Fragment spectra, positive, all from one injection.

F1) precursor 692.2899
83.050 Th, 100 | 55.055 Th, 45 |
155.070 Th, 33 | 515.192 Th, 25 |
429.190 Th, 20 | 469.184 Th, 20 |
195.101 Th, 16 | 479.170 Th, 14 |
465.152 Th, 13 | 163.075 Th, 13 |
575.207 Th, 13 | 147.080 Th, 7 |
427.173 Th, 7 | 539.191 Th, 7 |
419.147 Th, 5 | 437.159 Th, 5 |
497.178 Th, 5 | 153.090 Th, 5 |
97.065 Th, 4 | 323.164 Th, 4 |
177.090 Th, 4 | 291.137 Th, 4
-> Small ions: 83.050 C5H7O+, 55.055 C4H7+. RT = 3.0 min

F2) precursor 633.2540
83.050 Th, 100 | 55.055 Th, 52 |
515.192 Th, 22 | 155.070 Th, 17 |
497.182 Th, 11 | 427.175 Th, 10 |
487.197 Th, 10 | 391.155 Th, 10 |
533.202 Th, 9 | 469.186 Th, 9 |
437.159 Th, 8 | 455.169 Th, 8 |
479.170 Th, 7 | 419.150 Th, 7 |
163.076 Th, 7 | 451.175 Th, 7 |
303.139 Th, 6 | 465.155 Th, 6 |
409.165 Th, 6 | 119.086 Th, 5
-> C32H41O13+; most likely C32H40O13 as [M+H]+. No structure assigned. Likely class: Prenol lipids. RT = 2.9 min.
Peaks: 55.055 = C4H7+; 83.050 = C5H7O+; 119.086 = C9H11+; 155.070 = C8H11O3+; 163.076 = C10H11O2+; 303.139 = C21H19O2+; 391.155 = C24H23O5+; 409.165 = C24H25O6+; 427.175 = C24H27O7+; 451.175 = C26H27O7+; 469.186 = C26H29O8+; 487.197 = C26H31O9+; 497.182 = C27H29O9+; 515.192 = C27H31O10+; 533.202 = C27H33O11+

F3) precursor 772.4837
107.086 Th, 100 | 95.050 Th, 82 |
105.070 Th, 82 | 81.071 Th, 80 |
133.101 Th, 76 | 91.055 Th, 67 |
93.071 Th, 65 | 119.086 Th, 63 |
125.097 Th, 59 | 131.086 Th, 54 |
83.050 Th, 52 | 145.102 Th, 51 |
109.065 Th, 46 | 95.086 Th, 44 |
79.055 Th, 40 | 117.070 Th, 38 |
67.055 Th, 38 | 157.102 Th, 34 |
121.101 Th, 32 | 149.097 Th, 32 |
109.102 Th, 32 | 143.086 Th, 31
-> C40H70NO13+; most likely C40H66O13 as [M+NH4]+. No structure assigned. RT = 3.2 min.
Chance of each structure for C40H66O13 [M+NH4]+: Laidlomycin propionate, CCC(=O)OCC1(O)OC(C2CC(C)C(C3(C)CCC(C4(C)CCC5(CC(O)C(C)C(C(C)C(OC(=O)CC)C(C)C(=O)O)O5)O4)O3)O2)C(C)CC1C 0.47; COC1CC(CC2CCC(C)C(C(C)C(=O)O)O2)OC2(OC(C)(C3CCC(C)(C4OC(C5OC(C)(O)C(C)C(O)C5C)CC4C(=O)O)O3)CC2C)C1C 0.05; Grisorixin G1, COC1CC(CC2CCC(C)C(C(C)C(=O)O)O2)OC2(OC(C)(C3CCC(C)(C4OC(C5OC(C)(O)C(C)CC5C(=O)O)CC4CO)O3)CC2C)C1C 0.05; COC1CC(CC2CCC(C)C(C(C)C(=O)O)O2)OC2(OC(C)(C3CCC(C)(C4OC(C5OC(C)(O)C(C)(O)CC5C(=O)O)CC4C)O3)CC2C)C1C 0.04; CCC(=O)OC1CC2(CCC(C)(C3CCC(C)(C4OC(C5OC(O)(CO)C(C)CC5C)CC4C)O3)O2)OC(C(C)C(OC(=O)CC)C(C)C(=O)O)C1C 0.03; other 0.36
Peaks: 67.055 = C5H7+; 79.055 = C6H7+; 81.071 = C6H9+; 83.050 = C5H7O+; 91.055 = C7H7+; 93.071 = C7H9+; 95.050 = C6H7O+; 95.086 = C7H11+; 105.070 = C8H9+; 107.086 = C8H11+; 109.065 = C7H9O+; 109.102 = C8H13+; 117.070 = C9H9+; 119.086 = C9H11+; 121.101 = C9H13+; 125.097 = C8H13O+; 131.086 = C10H11+; 133.101 = C10H13+; 143.086 = C11H11+; 145.102 = C11H13+; 149.097 = C10H13O+; 157.102 = C12H13+

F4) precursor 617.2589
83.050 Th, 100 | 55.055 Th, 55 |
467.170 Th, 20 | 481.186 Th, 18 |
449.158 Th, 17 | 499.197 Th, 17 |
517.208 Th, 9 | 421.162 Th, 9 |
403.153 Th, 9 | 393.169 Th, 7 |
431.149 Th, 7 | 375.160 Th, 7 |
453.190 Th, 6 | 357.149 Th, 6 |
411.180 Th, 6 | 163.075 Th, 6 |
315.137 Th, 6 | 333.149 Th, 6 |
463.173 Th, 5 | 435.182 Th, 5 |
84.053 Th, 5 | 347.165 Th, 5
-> C32H41O12+; most likely C32H40O12 as [M+H]+. No structure assigned. RT = 2.9 min.
Peaks: 55.055 = C4H7+; 83.050 = C5H7O+; 163.075 = C10H11O2+; 333.149 = C22H21O3+; 347.165 = C23H23O3+; 375.160 = C24H23O4+; 393.169 = C24H25O5+; 411.180 = C24H27O6+; 435.182 = C26H27O6+; 453.190 = C26H29O7+; 467.170 = C26H27O8+; 481.186 = C27H29O8+; 499.197 = C27H31O9+; 517.208 = C27H33O10+

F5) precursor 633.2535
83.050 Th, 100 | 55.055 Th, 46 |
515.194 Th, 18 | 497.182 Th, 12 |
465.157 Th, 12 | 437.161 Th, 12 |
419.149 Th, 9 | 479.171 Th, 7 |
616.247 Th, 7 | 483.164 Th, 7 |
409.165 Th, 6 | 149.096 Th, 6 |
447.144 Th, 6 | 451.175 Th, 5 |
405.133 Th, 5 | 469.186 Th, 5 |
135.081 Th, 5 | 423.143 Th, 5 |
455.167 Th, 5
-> C32H41O13+; most likely C32H40O13 as [M+H]+. No structure assigned. RT = 2.9 min.
Peaks: 55.055 = C4H7+; 83.050 = C5H7O+; 135.081 = C9H11O+; 149.096 = C10H13O+; 409.165 = C24H25O6+; 437.161 = C25H25O7+; 451.175 = C26H27O7+; 469.186 = C26H29O8+; 497.182 = C27H29O9+; 515.194 = C27H31O10+

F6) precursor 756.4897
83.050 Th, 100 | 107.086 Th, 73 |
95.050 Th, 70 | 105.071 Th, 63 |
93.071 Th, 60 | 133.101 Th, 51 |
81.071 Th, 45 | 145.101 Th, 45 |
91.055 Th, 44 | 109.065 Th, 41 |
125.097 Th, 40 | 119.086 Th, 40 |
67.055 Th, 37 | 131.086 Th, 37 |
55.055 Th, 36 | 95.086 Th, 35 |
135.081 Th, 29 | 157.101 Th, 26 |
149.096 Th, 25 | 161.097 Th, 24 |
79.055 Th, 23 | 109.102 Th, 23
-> C40H70NO12+; most likely C40H66O12 as [M+NH4]+. No structure assigned. RT = 3.2 min.
Peaks: 55.055 = C4H7+; 67.055 = C5H7+; 79.055 = C6H7+; 81.071 = C6H9+; 83.050 = C5H7O+; 91.055 = C7H7+; 93.071 = C7H9+; 95.050 = C6H7O+; 95.086 = C7H11+; 105.071 = C8H9+; 107.086 = C8H11+; 109.065 = C7H9O+; 109.102 = C8H13+; 119.086 = C9H11+; 125.097 = C8H13O+; 131.086 = C10H11+; 133.101 = C10H13+; 135.081 = C9H11O+; 145.101 = C11H13+; 149.096 = C10H13O+; 157.101 = C12H13+; 161.097 = C11H13O+

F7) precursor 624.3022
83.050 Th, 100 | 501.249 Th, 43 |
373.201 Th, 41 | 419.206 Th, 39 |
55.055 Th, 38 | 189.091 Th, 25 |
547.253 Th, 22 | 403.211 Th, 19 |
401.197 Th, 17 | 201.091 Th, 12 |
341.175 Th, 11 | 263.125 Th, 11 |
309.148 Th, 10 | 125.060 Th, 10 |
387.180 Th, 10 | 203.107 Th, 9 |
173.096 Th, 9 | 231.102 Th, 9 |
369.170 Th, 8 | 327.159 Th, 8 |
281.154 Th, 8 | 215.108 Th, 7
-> C31H46NO12+; most likely C31H42O12 as [M+NH4]+. No structure assigned. RT = 3.2 min.
Peaks: 55.055 = C4H7+; 83.050 = C5H7O+; 125.060 = C7H9O2+; 173.096 = C12H13O+; 189.091 = C12H13O2+; 201.091 = C13H13O2+; 203.107 = C13H15O2+; 215.108 = C14H15O2+; 231.102 = C14H15O3+; 281.154 = C19H21O2+; 309.148 = C20H21O3+; 327.159 = C20H23O4+; 341.175 = C21H25O4+; 369.170 = C22H25O5+; 373.201 = C22H29O5+; 387.180 = C22H27O6+; 401.197 = C23H29O6+; 403.211 = C23H31O6+; 419.206 = C23H31O7+; 501.249 = C28H37O8+

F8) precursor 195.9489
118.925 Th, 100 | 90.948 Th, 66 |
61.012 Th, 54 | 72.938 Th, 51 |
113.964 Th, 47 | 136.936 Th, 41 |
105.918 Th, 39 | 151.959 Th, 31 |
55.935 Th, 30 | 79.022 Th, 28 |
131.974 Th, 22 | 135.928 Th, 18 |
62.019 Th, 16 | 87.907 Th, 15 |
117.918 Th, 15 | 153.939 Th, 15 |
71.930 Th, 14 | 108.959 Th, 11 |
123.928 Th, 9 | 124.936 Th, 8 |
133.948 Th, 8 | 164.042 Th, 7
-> Reads as inorganic or metal-containing ion. RT = 3.2 min

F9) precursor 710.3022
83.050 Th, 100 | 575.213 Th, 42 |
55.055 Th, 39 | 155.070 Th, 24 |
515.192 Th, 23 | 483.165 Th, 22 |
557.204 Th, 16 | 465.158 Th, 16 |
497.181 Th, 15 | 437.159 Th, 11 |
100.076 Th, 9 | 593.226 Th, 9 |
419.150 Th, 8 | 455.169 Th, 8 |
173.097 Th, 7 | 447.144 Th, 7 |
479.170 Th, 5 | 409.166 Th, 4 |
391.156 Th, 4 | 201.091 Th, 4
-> Ion formula probably C34H48NO15+. This ion alone may not settle the call. RT = 2.9 min.
Peaks: 55.055 = C4H7+; 83.050 = C5H7O+; 100.076 = C5H10NO+; 155.070 = C8H11O3+; 173.097 = C12H13O+; 201.091 = C13H13O2+; 409.166 = C24H25O6+; 515.192 = C27H31O10+; 575.213 = C29H35O12+; 593.226 = C29H37O13+

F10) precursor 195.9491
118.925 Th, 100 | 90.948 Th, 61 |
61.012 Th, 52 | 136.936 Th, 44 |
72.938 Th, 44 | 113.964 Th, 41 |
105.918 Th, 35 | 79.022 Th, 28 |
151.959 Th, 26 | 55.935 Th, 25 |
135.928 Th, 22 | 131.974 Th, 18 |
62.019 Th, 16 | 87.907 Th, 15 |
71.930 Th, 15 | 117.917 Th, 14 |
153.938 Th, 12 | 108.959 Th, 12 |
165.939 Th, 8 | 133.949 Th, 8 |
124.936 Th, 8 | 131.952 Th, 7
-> Reads as inorganic or metal-containing ion. RT = 2.8 min

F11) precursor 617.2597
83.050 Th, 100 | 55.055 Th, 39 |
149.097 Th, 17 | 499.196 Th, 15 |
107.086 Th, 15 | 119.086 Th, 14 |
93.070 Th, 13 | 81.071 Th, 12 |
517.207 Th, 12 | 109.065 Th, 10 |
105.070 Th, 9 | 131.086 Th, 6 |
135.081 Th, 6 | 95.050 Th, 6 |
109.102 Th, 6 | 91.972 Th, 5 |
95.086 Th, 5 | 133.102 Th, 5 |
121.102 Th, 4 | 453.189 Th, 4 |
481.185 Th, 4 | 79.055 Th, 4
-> Ion formula probably C32H41O12+. RT = 3.2 min.
Peaks: 55.055 = C4H7+; 79.055 = C6H7+; 81.071 = C6H9+; 83.050 = C5H7O+; 93.070 = C7H9+; 95.050 = C6H7O+; 95.086 = C7H11+; 105.070 = C8H9+; 107.086 = C8H11+; 109.065 = C7H9O+; 109.102 = C8H13+; 119.086 = C9H11+; 121.102 = C9H13+; 131.086 = C10H11+; 133.102 = C10H13+; 135.081 = C9H11O+; 149.097 = C10H13O+; 481.185 = C27H29O8+; 499.196 = C27H31O9+; 517.207 = C27H33O10+

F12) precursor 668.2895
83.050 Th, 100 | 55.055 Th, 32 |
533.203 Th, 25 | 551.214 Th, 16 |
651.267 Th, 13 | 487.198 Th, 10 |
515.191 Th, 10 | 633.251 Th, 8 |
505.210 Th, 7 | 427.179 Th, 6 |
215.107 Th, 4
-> Mass differences fit NH3 to 651.267. Small ions: 83.050 C5H7O+. RT = 2.9 min

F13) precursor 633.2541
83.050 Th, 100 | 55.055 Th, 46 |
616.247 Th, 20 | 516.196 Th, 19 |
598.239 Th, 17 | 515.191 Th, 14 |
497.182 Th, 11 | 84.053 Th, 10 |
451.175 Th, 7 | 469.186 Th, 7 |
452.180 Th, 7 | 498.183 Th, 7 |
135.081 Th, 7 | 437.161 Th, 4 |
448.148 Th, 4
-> Ion formula probably C32H41O13+. RT = 2.9 min.
Peaks: 55.055 = C4H7+; 83.050 = C5H7O+; 135.081 = C9H11O+; 437.161 = C25H25O7+; 451.175 = C26H27O7+; 469.186 = C26H29O8+; 497.182 = C27H29O9+; 515.191 = C27H31O10+

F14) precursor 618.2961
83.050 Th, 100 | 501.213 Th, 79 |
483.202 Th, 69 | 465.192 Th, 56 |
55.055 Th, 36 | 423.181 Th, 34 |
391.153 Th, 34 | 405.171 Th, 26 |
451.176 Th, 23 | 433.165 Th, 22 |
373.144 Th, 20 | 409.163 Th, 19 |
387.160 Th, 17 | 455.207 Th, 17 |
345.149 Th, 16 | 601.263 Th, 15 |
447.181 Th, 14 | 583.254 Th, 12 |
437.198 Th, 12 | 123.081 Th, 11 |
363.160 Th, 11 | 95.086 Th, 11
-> Small ions: 123.081 C8H11O+, 95.086 C7H11+, 83.050 C5H7O+. RT = 2.9 min

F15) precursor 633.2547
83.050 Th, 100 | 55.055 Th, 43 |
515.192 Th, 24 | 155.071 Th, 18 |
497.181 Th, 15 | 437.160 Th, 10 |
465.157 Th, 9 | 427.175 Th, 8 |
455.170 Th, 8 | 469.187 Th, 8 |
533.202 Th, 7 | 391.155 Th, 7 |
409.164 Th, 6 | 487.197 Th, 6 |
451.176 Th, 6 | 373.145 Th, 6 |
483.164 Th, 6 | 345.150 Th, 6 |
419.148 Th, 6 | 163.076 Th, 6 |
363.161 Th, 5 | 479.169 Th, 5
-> C32H41O13+; most likely C32H40O13 as [M+H]+. No structure assigned. Likely class: Prenol lipids. RT = 2.8 min.
Peaks: 55.055 = C4H7+; 83.050 = C5H7O+; 155.071 = C8H11O3+; 163.076 = C10H11O2+; 345.150 = C23H21O3+; 363.161 = C23H23O4+; 391.155 = C24H23O5+; 409.164 = C24H25O6+; 427.175 = C24H27O7+; 437.160 = C25H25O7+; 451.176 = C26H27O7+; 455.170 = C25H27O8+; 469.187 = C26H29O8+; 483.164 = C26H27O9+; 487.197 = C26H31O9+; 497.181 = C27H29O9+; 515.192 = C27H31O10+; 533.202 = C27H33O11+

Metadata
Source: Astrotrichilia valiandra
Instrument: Q Exactive
Study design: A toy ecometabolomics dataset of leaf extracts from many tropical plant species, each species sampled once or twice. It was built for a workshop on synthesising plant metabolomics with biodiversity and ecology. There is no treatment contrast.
Sample metadata: extract: ethyl acetate (100%); material: leaves; method: Q Exactive, reverse phase C18, ESI positive
Title: sdiv ecometabolomics toydataset
MassIVE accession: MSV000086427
